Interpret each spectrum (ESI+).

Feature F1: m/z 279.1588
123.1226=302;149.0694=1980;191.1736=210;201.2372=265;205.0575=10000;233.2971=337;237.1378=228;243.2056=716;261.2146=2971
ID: The ion is C16H23O4+. This scan alone may not settle the call. Much of the strong signal is not assigned to this ion. RT = 9.2 min

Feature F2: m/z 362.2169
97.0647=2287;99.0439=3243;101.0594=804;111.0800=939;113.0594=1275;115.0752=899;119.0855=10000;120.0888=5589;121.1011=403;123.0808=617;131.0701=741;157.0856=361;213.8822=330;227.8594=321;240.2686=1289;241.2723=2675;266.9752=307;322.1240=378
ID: Best ion formula, uncertain: C17H32NO7+. The call may need more than this one scan. (p = 0.59). RT = 9.2 min.
Assigned peaks: 97.0647 C6H9O+; 99.0439 C5H7O2+; 101.0594 C5H9O2+; 111.0800 C7H11O+; 113.0594 C6H9O2+; 115.0752 C6H11O2+; 119.0855 C9H11+; 121.1011 C9H13+; 123.0808 C8H11O+; 131.0701 C6H11O3+

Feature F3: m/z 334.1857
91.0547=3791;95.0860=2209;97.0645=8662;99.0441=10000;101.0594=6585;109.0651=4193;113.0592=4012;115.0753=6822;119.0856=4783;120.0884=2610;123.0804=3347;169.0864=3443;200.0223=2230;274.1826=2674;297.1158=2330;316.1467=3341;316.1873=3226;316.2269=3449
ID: Best ion formula, uncertain: C15H28NO7+. This scan alone may not settle the call. (p = 0.88). RT = 9.2 min.
Assigned peaks: 91.0547 C7H7+; 95.0860 C7H11+; 97.0645 C6H9O+; 99.0441 C5H7O2+; 101.0594 C5H9O2+; 109.0651 C7H9O+; 113.0592 C6H9O2+; 115.0753 C6H11O2+; 119.0856 C9H11+; 123.0804 C8H11O+; 169.0864 C9H13O3+

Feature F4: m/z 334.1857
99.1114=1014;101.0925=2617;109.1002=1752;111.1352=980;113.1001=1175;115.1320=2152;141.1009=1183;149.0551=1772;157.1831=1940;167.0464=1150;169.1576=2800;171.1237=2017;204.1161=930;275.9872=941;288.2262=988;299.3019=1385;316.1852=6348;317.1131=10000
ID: The ion is C15H28NO7+. This scan alone may not settle the call. Much of the strong signal is not assigned to this ion. RT = 9.2 min

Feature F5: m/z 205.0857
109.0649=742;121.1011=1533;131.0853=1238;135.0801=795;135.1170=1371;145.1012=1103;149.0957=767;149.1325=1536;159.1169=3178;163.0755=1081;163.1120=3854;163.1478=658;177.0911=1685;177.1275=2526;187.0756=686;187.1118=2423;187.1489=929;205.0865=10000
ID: Best ion formula, uncertain: C12H13O3+. This scan alone may not settle the call. RT = 9.3 min

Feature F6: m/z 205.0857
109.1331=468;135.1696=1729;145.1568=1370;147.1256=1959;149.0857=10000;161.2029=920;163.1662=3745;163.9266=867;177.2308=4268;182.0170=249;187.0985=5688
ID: Best ion formula, uncertain: C12H13O3+. This scan alone may not settle the call. Much of the strong signal is not assigned to this ion. RT = 9.3 min

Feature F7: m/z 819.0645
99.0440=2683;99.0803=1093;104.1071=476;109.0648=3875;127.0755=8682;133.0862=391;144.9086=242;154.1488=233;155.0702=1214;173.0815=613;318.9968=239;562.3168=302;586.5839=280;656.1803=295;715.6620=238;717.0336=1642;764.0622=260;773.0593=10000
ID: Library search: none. No confident formula. Precursor loses CH2O2 to 773.0593. By mass alone: 155.0702 C8H11O3+, 127.0755 C7H11O2+, 109.0648 C7H9O+, 99.0803 C6H11O+, 99.0440 C5H7O2+. RT = 9.3 min

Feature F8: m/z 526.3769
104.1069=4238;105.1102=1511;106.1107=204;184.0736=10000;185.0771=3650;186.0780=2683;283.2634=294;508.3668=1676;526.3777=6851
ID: The ion is C26H55NO7P+. Class: Glycerophospholipids. What was isolated is the M+2 isotope of that ion. (p = 0.97). RT = 9.3 min

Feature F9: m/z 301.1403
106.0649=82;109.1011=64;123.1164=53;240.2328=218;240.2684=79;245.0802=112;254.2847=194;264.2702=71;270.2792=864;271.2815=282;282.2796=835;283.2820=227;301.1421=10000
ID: Best ion formula, uncertain: C16H22NaO4+. This scan alone may not settle the call. RT = 9.3 min

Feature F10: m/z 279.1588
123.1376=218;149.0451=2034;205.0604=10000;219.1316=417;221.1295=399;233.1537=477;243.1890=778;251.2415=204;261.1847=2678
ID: The ion is C16H23O4+. This scan alone may not settle the call. Much of the strong signal is not assigned to this ion. RT = 9.4 min

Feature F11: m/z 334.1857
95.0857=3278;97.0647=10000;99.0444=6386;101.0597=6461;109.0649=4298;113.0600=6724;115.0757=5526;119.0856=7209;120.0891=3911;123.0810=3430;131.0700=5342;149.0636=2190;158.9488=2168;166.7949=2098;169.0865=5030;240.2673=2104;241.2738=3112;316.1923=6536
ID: Best ion formula, uncertain: C15H28NO7+. The call may need more than this one scan. (p = 0.80). RT = 9.5 min.
Assigned peaks: 95.0857 C7H11+; 97.0647 C6H9O+; 99.0444 C5H7O2+; 101.0597 C5H9O2+; 109.0649 C7H9O+; 113.0600 C6H9O2+; 115.0757 C6H11O2+; 119.0856 C9H11+; 123.0810 C8H11O+; 131.0700 C6H11O3+; 169.0865 C9H13O3+

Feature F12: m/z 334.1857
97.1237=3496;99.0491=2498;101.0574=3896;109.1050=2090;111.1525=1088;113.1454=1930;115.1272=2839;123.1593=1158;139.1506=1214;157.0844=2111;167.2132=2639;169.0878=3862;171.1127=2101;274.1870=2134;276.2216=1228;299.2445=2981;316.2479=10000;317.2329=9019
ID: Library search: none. No confident formula. By mass alone: 171.1127 C8H15N2O2+. RT = 9.5 min

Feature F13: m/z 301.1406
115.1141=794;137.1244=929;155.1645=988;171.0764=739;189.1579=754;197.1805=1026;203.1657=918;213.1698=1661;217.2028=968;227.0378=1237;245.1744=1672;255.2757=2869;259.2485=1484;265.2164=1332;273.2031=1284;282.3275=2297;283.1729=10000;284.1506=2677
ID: Best ion formula, uncertain: C16H22NaO4+. Much of the strong signal is not assigned to this ion. RT = 9.5 min

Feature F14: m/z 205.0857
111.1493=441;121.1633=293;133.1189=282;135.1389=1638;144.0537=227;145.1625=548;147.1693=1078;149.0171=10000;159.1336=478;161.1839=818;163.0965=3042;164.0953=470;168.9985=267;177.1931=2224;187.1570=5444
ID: Best ion formula, uncertain: C12H13O3+. May be an in-source fragment. Much of the strong signal is not assigned to this ion. RT = 9.6 min

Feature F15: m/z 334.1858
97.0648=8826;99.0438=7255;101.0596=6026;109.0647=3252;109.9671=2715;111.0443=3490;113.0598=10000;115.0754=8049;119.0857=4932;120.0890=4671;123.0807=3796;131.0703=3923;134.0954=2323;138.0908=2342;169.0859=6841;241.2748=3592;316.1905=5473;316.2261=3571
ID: Best ion formula, uncertain: C15H28NO7+. The call may need more than this one scan. (p = 0.80). RT = 9.7 min.
Assigned peaks: 97.0648 C6H9O+; 99.0438 C5H7O2+; 101.0596 C5H9O2+; 109.0647 C7H9O+; 111.0443 C6H7O2+; 113.0598 C6H9O2+; 115.0754 C6H11O2+; 119.0857 C9H11+; 123.0807 C8H11O+; 131.0703 C6H11O3+; 169.0859 C9H13O3+

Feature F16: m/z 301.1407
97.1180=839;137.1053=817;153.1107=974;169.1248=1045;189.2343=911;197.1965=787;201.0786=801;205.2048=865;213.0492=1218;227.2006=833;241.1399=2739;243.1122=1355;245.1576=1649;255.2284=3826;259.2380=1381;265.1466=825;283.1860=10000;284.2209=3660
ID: The ion is C16H22NaO4+. This ion alone may not settle the call. Much of the strong signal is not assigned to this ion. RT = 9.7 min

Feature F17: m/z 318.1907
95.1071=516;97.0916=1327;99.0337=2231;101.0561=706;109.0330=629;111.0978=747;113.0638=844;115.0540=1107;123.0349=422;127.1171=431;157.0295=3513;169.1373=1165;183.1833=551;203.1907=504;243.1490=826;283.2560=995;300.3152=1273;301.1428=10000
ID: The ion is C15H28NO6+. This scan alone may not settle the call. Much of the strong signal is not assigned to this ion. RT = 9.7 min

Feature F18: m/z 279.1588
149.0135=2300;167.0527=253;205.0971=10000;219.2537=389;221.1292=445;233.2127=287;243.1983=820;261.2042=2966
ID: The ion is C16H23O4+. This scan alone may not settle the call. Much of the strong signal is not assigned to this ion. RT = 9.7 min

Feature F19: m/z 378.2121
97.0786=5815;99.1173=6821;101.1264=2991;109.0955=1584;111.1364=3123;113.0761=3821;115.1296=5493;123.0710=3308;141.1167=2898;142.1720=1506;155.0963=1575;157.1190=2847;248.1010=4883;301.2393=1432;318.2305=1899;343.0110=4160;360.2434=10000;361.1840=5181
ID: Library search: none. No confident formula. By mass alone: 99.1173 C7H15+. RT = 9.7 min

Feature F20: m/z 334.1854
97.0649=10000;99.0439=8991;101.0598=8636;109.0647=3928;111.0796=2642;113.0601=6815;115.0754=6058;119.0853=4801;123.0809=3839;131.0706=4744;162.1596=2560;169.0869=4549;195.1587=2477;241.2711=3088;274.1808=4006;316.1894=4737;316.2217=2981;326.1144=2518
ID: Best ion formula, uncertain: C15H28NO7+. The call may need more than this one scan. (p = 0.81). RT = 9.8 min.
Assigned peaks: 97.0649 C6H9O+; 99.0439 C5H7O2+; 101.0598 C5H9O2+; 109.0647 C7H9O+; 111.0796 C7H11O+; 113.0601 C6H9O2+; 115.0754 C6H11O2+; 119.0853 C9H11+; 123.0809 C8H11O+; 131.0706 C6H11O3+; 169.0869 C9H13O3+

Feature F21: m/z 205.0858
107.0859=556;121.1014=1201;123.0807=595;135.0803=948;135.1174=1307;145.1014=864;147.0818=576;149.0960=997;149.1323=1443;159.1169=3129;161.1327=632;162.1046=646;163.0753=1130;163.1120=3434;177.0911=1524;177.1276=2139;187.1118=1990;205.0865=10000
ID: Best ion formula, uncertain: C12H13O3+. This scan alone may not settle the call. RT = 9.9 min

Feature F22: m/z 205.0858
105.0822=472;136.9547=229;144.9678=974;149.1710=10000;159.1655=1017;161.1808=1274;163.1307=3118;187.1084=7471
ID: Best ion formula, uncertain: C12H13O3+. This scan alone may not settle the call. Much of the strong signal is not assigned to this ion. RT = 9.9 min

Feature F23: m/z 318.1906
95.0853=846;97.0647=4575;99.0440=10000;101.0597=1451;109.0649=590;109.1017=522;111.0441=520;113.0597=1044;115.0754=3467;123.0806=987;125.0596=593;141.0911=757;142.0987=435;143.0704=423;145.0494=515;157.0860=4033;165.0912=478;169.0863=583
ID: Likely formula C15H24O6 ([M+NH4]+, ion C15H28NO6+). (p = 0.88). RT = 9.9 min.
Assigned peaks: 95.0853 C7H11+; 97.0647 C6H9O+; 99.0440 C5H7O2+; 101.0597 C5H9O2+; 109.0649 C7H9O+; 109.1017 C8H13+; 111.0441 C6H7O2+; 113.0597 C6H9O2+; 115.0754 C6H11O2+; 123.0806 C8H11O+; 125.0596 C7H9O2+; 141.0911 C8H13O2+; 143.0704 C7H11O3+; 145.0494 C6H9O4+; 157.0860 C8H13O3+; 165.0912 C10H13O2+; 169.0863 C9H13O3+
Candidates for C15H24O6 [M+NH4]+, with the chance of each: 11% CC=COC1C(C2COC(C)(C)O2)OC2OC(C)(C)OC21; 89% none of these

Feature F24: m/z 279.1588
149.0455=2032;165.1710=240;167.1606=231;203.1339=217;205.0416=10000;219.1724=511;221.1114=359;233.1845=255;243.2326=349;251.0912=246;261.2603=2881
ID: The ion is C16H23O4+. This scan alone may not settle the call. Much of the strong signal is not assigned to this ion. RT = 10.0 min

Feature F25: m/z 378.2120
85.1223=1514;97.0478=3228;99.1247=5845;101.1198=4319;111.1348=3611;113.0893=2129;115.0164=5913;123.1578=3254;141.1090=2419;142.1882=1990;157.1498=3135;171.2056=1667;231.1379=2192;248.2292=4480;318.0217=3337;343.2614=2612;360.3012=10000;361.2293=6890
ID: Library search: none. No confident formula. RT = 10.0 min

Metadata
Source: Homo sapiens
Mass spectrometer: LTQ Orbitrap Velos
Preparation in this study: Lipids extracted from cell monolayers by chloroform/methanol (MPLEx); lipid phase analysed by LC-MS/MS on an LTQ Orbitrap Velos, positive mode.
Material: hepatocarcinoma cell line cells
Extract: chloroform/methanol lipid phase (MPLEx)
Treatment: Ebola virus infection
Time: 48 h
Method: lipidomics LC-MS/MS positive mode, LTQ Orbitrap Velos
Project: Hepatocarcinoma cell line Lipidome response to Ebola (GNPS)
